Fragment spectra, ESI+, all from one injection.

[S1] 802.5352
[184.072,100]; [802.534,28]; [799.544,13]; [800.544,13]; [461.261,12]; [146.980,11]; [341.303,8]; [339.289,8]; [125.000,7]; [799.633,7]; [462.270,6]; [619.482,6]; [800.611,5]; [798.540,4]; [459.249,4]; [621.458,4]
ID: Probably PC 38:8, C46H76NO8P, as [M+H]+. A better scan would help confirm this. RT = 13.5 min.
Assigned peaks: 339.289 C21H39O3+; 341.303 C21H41O3+; 459.249 C23H40O7P+; 802.534 C46H77NO8P+ (precursor)

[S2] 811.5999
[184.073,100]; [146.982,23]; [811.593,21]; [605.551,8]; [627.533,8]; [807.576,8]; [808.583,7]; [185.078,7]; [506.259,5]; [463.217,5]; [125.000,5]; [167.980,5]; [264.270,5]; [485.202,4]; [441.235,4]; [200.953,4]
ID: Probably PC 38:4, C46H84NO8P, as [M+H]+. What was isolated is the M+1 isotope of that ion. RT = 13.5 min

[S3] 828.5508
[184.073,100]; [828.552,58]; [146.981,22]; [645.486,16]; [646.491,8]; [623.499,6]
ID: Best ion formula, uncertain: C46H80NNaO8P+. Class: Glycerophospholipids. RT = 13.7 min

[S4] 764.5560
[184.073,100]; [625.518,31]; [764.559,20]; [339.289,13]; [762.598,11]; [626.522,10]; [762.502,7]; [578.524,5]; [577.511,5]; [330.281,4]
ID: Ion C44H79NO7P+, likely [M+H]+ of C44H78NO7P; structure open. Class: Glycerophospholipids. RT = 13.7 min.
Assigned peaks: 330.281 C22H36NO+; 339.289 C21H39O3+; 764.559 C44H79NO7P+ (precursor)

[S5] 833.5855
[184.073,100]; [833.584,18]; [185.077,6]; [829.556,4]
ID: Probably PC 40:7, C48H82NO8P, as [M+H]+. What was isolated is the M+1 isotope of that ion. RT = 13.7 min

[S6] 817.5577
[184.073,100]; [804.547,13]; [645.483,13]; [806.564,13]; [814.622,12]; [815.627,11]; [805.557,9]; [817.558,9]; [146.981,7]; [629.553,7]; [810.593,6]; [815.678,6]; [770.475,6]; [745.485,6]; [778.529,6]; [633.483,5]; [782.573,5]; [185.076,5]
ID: Best ion formula, uncertain: C47H79NO8P+. RT = 13.7 min

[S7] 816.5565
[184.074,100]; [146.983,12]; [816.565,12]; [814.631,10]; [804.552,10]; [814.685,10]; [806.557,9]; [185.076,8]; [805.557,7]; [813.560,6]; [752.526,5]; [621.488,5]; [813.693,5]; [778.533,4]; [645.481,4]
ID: Best ion formula, uncertain: C47H79NO8P+. RT = 13.7 min.
Assigned peaks: 645.481 C36H70O7P+ loss of C11H9NO; 752.526 C42H75NO8P+ loss of C5H4; 778.533 C44H77NO8P+ loss of C3H2

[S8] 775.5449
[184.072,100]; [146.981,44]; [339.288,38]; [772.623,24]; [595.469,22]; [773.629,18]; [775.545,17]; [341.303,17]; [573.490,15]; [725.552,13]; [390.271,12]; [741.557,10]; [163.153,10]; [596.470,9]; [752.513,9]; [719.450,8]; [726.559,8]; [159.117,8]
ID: Best ion formula, uncertain: C45H77NO7P+. What was isolated is the M+1 isotope of that ion. RT = 13.8 min

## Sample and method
Sample origin: Homo sapiens
Instrument: maXis
This injection: material: lung tissue; extract: ethyl acetate:methanol:water 2:2:1; clinical group: cystic fibrosis
Project: Cystic Fibrosis Human lung tissue
Repository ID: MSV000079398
